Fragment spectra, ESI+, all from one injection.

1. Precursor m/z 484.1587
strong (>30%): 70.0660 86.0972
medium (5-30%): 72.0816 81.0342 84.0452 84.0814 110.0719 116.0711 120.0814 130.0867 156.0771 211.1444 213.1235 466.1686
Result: By mass alone: 156.0771 C6H10N3O2+, 130.0867 C6H12NO2+, 120.0814 C8H10N+, 116.0711 C5H10NO2+, 110.0719 C5H8N3+, 86.0972 C5H12N+, 84.0814 C5H10N+, 84.0452 C4H6NO+, 81.0342 C5H5O+, 72.0816 C4H10N+, 70.0660 C4H8N+. RT = 7.6 min

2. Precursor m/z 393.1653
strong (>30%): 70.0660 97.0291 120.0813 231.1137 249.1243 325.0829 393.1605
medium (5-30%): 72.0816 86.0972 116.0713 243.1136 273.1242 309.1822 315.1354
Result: Tentative composition C19H25N2O7+. (p = 0.56). RT = 7.6 min.
Peaks:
- 315.1354 C17H19N2O4+
- 309.1822 C16H25N2O4+
- 273.1242 C15H17N2O3+
- 249.1243 C13H17N2O3+
- 243.1136 C14H15N2O2+
- 231.1137 C13H15N2O2+
- 120.0813 C8H10N+
- 116.0713 C5H10NO2+
- 97.0291 C5H5O2+
- 86.0972 C5H12N+
- 72.0816 C4H10N+
- 70.0660 C4H8N+

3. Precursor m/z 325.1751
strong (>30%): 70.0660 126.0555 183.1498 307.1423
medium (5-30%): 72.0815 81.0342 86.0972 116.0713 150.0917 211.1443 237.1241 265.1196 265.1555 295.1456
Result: Reads as metal adduct ion. (p = 0.54). RT = 7.6 min

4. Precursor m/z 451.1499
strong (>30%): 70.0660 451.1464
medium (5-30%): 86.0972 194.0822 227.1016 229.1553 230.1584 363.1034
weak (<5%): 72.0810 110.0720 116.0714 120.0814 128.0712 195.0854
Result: Tentative formulas, best first: C19H28N2NaO7S+ (88% of fragment height). By mass alone: 128.0712 C6H10NO2+, 120.0814 C8H10N+, 116.0714 C5H10NO2+, 110.0720 C5H8N3+, 86.0972 C5H12N+, 72.0810 C4H10N+, 70.0660 C4H8N+. RT = 7.6 min

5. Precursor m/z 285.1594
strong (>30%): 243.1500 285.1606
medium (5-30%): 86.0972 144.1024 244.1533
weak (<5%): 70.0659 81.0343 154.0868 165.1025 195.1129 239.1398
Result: C17H21N2O2+; most likely C17H20N2O2 as [M+H]+. No structure assigned. (p = 0.73). RT = 7.7 min.
Peaks:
- 285.1606 precursor
- 243.1500 C15H19N2O+
- 154.0868 C8H12NO2+
- 144.1024 C7H14NO2+
- 86.0972 C5H12N+

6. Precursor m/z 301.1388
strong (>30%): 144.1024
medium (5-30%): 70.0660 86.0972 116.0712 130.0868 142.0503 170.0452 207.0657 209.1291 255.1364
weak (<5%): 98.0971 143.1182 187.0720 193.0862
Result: Tentative composition C13H21N2O6+. Another ion of the same compound would help confirm this. (p = 0.68). RT = 7.7 min.
Peaks:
- 209.1291 C11H17N2O2+
- 207.0657 C11H11O4+
- 193.0862 C11H13O3+
- 187.0720 C7H11N2O4+
- 170.0452 C7H8NO4+
- 144.1024 C7H14NO2+
- 142.0503 C6H8NO3+
- 130.0868 C6H12NO2+
- 116.0712 C5H10NO2+
- 98.0971 C6H12N+
- 86.0972 C5H12N+
- 70.0660 C4H8N+

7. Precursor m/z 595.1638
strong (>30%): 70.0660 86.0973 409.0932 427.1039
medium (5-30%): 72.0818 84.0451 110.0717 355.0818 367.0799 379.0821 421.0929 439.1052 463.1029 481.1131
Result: By mass alone: 110.0717 C5H8N3+, 86.0973 C5H12N+, 84.0451 C4H6NO+, 70.0660 C4H8N+. RT = 7.7 min

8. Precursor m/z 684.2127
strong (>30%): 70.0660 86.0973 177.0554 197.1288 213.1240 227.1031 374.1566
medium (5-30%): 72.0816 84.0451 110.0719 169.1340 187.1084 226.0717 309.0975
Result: By mass alone: 169.1340 C9H17N2O+, 110.0719 C5H8N3+, 86.0973 C5H12N+, 84.0451 C4H6NO+, 72.0816 C4H10N+, 70.0660 C4H8N+. RT = 7.7 min

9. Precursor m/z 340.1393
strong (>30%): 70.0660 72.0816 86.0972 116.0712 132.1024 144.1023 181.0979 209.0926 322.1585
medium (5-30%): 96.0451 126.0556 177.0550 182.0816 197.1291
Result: C16H22NO7+; most likely C16H21NO7 as [M+H]+. No structure assigned. A better scan would help confirm this. (p = 0.85). RT = 7.7 min.
Peaks:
- 182.0816 C9H12NO3+
- 177.0550 C10H9O3+
- 144.1023 C7H14NO2+
- 132.1024 C6H14NO2+
- 126.0556 C6H8NO2+
- 116.0712 C5H10NO2+
- 96.0451 C5H6NO+
- 86.0972 C5H12N+
- 72.0816 C4H10N+
- 70.0660 C4H8N+

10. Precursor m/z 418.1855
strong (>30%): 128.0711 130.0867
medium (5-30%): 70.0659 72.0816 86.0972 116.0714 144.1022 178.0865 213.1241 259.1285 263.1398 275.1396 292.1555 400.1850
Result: By mass alone: 144.1022 C7H14NO2+, 130.0867 C6H12NO2+, 128.0711 C6H10NO2+, 116.0714 C5H10NO2+, 86.0972 C5H12N+, 72.0816 C4H10N+, 70.0659 C4H8N+. RT = 7.7 min

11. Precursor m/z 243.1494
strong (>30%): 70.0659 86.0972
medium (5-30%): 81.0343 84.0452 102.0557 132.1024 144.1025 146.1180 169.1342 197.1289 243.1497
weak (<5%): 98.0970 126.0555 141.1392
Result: C15H19N2O+; most likely C15H18N2O as [M+H]+. No structure assigned. (p = 0.78). RT = 7.7 min.
Peaks:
- 243.1497 precursor
- 98.0970 C6H12N+
- 86.0972 C5H12N+
- 84.0452 C4H6NO+
- 81.0343 C5H5O+
- 70.0659 C4H8N+

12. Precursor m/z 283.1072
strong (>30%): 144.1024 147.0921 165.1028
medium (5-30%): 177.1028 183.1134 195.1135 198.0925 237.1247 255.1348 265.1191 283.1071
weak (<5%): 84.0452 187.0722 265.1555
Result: Tentative formulas, best first: C16H15N2O3+ (67% of fragment height). If right, neutral C16H14N2O3, [M+H]+. Under C16H15N2O3+: main product ions: 198.0925 C13H12NO+, 147.0921 C9H11N2+, 84.0452 C4H6NO+. RT = 7.7 min

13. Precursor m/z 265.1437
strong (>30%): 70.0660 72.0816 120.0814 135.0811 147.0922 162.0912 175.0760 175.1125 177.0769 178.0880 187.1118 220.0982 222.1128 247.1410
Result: By mass alone: 147.0922 C9H11N2+, 135.0811 C9H11O+, 120.0814 C8H10N+, 72.0816 C4H10N+, 70.0660 C4H8N+. RT = 7.7 min

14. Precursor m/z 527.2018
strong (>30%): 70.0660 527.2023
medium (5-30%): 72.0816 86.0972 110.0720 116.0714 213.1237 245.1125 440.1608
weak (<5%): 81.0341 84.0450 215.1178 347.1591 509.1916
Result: By mass alone: 116.0714 C5H10NO2+, 110.0720 C5H8N3+, 86.0972 C5H12N+, 84.0450 C4H6NO+, 81.0341 C5H5O+, 72.0816 C4H10N+, 70.0660 C4H8N+. RT = 7.7 min

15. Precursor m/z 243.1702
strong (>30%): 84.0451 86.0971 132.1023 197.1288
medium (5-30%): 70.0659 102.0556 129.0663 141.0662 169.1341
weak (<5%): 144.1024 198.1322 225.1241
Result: Tentative composition C12H23N2O3+. (p = 0.83). RT = 7.7 min.
Peaks:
- 197.1288 C10H17N2O2+
- 169.1341 C9H17N2O+
- 141.0662 C6H9N2O2+
- 132.1023 C6H14NO2+
- 129.0663 C5H9N2O2+
- 102.0556 C4H8NO2+
- 86.0971 C5H12N+
- 84.0451 C4H6NO+
- 70.0659 C4H8N+

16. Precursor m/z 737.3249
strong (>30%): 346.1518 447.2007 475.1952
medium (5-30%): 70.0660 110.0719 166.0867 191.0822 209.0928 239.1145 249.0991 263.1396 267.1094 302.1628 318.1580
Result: By mass alone: 110.0719 C5H8N3+, 70.0660 C4H8N+. RT = 7.7 min

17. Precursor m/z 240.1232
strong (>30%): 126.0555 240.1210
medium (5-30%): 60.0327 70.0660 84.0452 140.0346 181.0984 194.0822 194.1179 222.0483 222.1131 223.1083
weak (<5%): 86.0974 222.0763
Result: C12H18NO4+; most likely C12H17NO4 as [M+H]+. No structure assigned. (p = 0.88). RT = 7.7 min.
Peaks:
- 222.1131 C12H16NO3+
- 194.1179 C11H16NO2+
- 194.0822 C10H12NO3+
- 140.0346 C6H6NO3+
- 126.0555 C6H8NO2+
- 86.0974 C5H12N+
- 84.0452 C4H6NO+
- 70.0660 C4H8N+

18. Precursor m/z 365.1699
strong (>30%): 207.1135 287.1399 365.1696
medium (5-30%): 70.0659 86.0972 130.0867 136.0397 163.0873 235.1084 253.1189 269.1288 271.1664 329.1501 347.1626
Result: Tentative formulas, best first: C18H25N2O6+ (86% of fragment height). If right, neutral C18H24N2O6, [M+H]+. Under C18H25N2O6+: fragment formulas: 347.1626 C18H23N2O5+, 329.1501 C18H21N2O4+, 287.1399 C16H19N2O3+, 269.1288 C16H17N2O2+, 253.1189 C12H17N2O4+, 235.1084 C12H15N2O3+, 207.1135 C11H15N2O2+, 163.0873 C9H11N2O+, 136.0397 C7H6NO2+, 130.0867 C6H12NO2+, 86.0972 C5H12N+, 70.0659 C4H8N+. Precursor loses 2 H2O to 329.1501. RT = 7.7 min

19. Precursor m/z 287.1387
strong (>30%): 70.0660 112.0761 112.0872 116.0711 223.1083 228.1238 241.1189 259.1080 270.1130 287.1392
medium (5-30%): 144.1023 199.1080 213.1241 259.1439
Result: Ion formula C16H19N2O3+; adduct and structure open. A better scan would help confirm this. (p = 0.93). RT = 7.7 min.
Peaks:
- 287.1392 precursor
- 270.1130 C16H16NO3+
- 259.1080 C14H15N2O3+
- 223.1083 C11H15N2O3+
- 199.1080 C9H15N2O3+
- 144.1023 C7H14NO2+
- 116.0711 C5H10NO2+
- 112.0761 C6H10NO+
- 70.0660 C4H8N+

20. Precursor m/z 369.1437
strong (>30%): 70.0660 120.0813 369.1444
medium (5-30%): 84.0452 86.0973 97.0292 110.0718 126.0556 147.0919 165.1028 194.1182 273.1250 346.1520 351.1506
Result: By mass alone: 165.1028 C9H13N2O+, 147.0919 C9H11N2+, 126.0556 C6H8NO2+, 120.0813 C8H10N+, 110.0718 C5H8N3+, 97.0292 C5H5O2+, 86.0973 C5H12N+, 84.0452 C4H6NO+, 70.0660 C4H8N+. RT = 7.7 min

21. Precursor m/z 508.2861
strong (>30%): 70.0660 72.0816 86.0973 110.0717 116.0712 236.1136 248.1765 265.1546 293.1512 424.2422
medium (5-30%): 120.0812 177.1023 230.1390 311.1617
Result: By mass alone: 120.0812 C8H10N+, 116.0712 C5H10NO2+, 110.0717 C5H8N3+, 86.0973 C5H12N+, 72.0816 C4H10N+, 70.0660 C4H8N+. RT = 7.7 min

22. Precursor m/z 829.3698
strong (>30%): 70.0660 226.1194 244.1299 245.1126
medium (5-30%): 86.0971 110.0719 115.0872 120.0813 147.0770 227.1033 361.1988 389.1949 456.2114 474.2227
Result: Tentative composition C38H53N8O13+. (p = 0.56). RT = 7.7 min.
Peaks:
- 456.2114 C19H30N5O8+
- 244.1299 C10H18N3O4+
- 227.1033 C10H15N2O4+
- 226.1194 C10H16N3O3+
- 147.0770 C5H11N2O3+
- 120.0813 C8H10N+
- 115.0872 C5H11N2O+
- 110.0719 C5H8N3+
- 86.0971 C5H12N+
- 70.0660 C4H8N+

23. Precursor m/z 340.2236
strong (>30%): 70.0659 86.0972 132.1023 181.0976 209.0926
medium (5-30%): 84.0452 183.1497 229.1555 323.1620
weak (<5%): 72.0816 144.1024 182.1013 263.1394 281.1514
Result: Tentative composition C17H30N3O4+. (p = 0.65). RT = 7.7 min.
Peaks:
- 281.1514 C14H21N2O4+
- 263.1394 C14H19N2O3+
- 229.1555 C11H21N2O3+
- 209.0926 C10H13N2O3+
- 183.1497 C10H19N2O+
- 181.0976 C9H13N2O2+
- 144.1024 C7H14NO2+
- 132.1023 C6H14NO2+
- 86.0972 C5H12N+
- 84.0452 C4H6NO+
- 70.0659 C4H8N+

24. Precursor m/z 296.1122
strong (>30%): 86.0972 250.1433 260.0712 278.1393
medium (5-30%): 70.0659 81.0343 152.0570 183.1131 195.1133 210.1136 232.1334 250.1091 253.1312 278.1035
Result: Ion formula C14H18NO6+; adduct and structure open. A better scan would help confirm this. RT = 7.7 min

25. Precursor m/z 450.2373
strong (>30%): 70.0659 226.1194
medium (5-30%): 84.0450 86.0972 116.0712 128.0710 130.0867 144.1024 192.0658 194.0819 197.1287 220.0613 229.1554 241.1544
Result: By mass alone: 144.1024 C7H14NO2+, 130.0867 C6H12NO2+, 128.0710 C6H10NO2+, 116.0712 C5H10NO2+, 86.0972 C5H12N+, 84.0450 C4H6NO+, 70.0659 C4H8N+. RT = 7.7 min

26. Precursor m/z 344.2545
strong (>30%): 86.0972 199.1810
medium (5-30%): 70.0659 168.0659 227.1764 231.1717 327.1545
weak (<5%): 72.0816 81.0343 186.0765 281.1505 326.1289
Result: [M+H]+ of C17H33N3O4; a weak lead is Leu-Ile-Val, CCC(C)C(NC(=O)C(N)CC(C)C)C(=O)NC(C(=O)O)C(C)C or something close to it. (p = 0.52). RT = 7.8 min.
Peaks:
- 231.1717 C11H23N2O3+
- 227.1764 C12H23N2O2+
- 199.1810 C11H23N2O+
- 168.0659 C8H10NO3+
- 86.0972 C5H12N+
- 70.0659 C4H8N+
Possible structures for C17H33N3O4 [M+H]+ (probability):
- Ile-Ile-Val, CCC(C)C(N)C(=O)NC(C(=O)NC(C(=O)O)C(C)C)C(C)CC 18%
- Leu-Ile-Val, CCC(C)C(NC(=O)C(N)CC(C)C)C(=O)NC(C(=O)O)C(C)C 7%
- Ile-Leu-Val, CCC(C)C(N)C(=O)NC(CC(C)C)C(=O)NC(C(=O)O)C(C)C 7%
- Leu-Leu-Val, CC(C)CC(N)C(=O)NC(CC(C)C)C(=O)NC(C(=O)O)C(C)C 5%
- other 63%

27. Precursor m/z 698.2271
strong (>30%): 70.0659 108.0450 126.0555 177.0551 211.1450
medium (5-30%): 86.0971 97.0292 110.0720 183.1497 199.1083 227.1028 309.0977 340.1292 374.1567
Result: By mass alone: 126.0555 C6H8NO2+, 110.0720 C5H8N3+, 108.0450 C6H6NO+, 97.0292 C5H5O2+, 86.0971 C5H12N+, 70.0659 C4H8N+. RT = 7.8 min

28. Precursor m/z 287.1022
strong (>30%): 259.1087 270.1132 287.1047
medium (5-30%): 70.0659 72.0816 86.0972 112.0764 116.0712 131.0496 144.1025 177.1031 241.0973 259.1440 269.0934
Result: Tentative composition C15H15N2O4+. (p = 0.84). RT = 7.8 min.
Peaks:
- 287.1047 precursor
- 269.0934 C15H13N2O3+
- 259.1087 C14H15N2O3+
- 241.0973 C14H13N2O2+
- 131.0496 C9H7O+
- 116.0712 C5H10NO2+
- 112.0764 C6H10NO+
- 70.0659 C4H8N+

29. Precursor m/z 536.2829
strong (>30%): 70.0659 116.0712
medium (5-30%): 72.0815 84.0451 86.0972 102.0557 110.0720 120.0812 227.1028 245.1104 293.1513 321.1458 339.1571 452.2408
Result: By mass alone: 120.0812 C8H10N+, 116.0712 C5H10NO2+, 110.0720 C5H8N3+, 102.0557 C4H8NO2+, 86.0972 C5H12N+, 84.0451 C4H6NO+, 72.0815 C4H10N+, 70.0659 C4H8N+. RT = 7.8 min

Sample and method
Source given for the study: cereal vinegar sediment (food)
Acquired on: Q Exactive HF-X
Method: positive mode, HSS T3, Q Exactive HF-X
Material: cereal vinegar sediment
Extract: 80% methanol
Dataset: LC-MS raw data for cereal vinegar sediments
Keywords: cereal vinegar sediment, LC-MS
